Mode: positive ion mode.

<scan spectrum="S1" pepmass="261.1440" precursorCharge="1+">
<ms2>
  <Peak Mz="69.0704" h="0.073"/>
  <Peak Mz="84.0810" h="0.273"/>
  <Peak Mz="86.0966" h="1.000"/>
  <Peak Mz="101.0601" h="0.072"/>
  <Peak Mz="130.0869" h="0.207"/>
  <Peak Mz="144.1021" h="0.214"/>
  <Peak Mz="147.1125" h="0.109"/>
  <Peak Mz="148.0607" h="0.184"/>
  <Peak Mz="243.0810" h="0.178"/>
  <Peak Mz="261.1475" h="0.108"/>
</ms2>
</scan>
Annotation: Ion formula probably C11H21N2O5+. A better scan would help confirm this. (p = 0.69). Elutes at 26 s.
Structure candidates for C11H20N2O5 [M+H]+, most likely first: Isoleucylglutamate, CCC(C)C(N)C(=O)NC(CCC(=O)O)C(=O)O: 10% | Leu-Glu, CC(C)CC(N)C(=O)NC(CCC(=O)O)C(=O)O: 5% | none of these: 85%
Peak formulas, by exact mass: 261.1475 C11H21N2O5+ precursor | 148.0607 C5H10NO4+ | 147.1125 C6H15N2O2+ | 144.1021 C7H14NO2+ | 130.0869 C6H12NO2+ | 101.0601 C5H9O2+ | 86.0966 C5H12N+ | 84.0810 C5H10N+ | 69.0704 C5H9+

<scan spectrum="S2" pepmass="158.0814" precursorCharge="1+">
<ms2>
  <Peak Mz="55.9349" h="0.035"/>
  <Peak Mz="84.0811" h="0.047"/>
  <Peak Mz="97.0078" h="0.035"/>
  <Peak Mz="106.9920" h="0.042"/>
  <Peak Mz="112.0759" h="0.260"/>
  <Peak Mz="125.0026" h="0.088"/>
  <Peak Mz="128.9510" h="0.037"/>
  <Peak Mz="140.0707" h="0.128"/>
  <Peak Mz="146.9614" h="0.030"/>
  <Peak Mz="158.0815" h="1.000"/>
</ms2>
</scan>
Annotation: C7H12NO3+; most likely C7H11NO3 as [M+H]+. No structure assigned. (p = 0.83). Elutes at 28 s.
Peak formulas, by exact mass: 158.0815 C7H12NO3+ precursor | 140.0707 C7H10NO2+ (H2O lost) | 112.0759 C6H10NO+ (CH2O2 lost) | 84.0811 C5H10N+ (C2H2O3 lost)

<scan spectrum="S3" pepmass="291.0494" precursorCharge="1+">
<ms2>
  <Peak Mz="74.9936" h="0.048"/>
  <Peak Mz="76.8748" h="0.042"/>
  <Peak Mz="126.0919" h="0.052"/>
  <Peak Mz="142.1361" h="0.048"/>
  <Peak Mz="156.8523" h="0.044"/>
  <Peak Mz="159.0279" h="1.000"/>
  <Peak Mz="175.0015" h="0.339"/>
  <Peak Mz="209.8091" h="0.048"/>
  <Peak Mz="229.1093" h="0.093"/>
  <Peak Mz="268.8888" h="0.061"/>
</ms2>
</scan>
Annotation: Ion formula probably C10H12KN4O4+. Another ion of the same compound would help confirm this. (p = 0.54). Elutes at 25 s.
Peak formulas, by exact mass: 175.0015 C5H4KN4O+ | 126.0919 C7H12NO+

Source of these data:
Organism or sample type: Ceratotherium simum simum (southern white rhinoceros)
Acquired on: Q Exactive
Sample: setting: zoo; latitude and longitude as deposited: 32.88 N, 117.23 W; extract: methanol-water (1:1); material: feces; method: C18 reverse phase, positive ESI, Q Exactive; health: healthy; sex: female
Dataset: SD Zoo - Rhino fecal samples 2019
Accession: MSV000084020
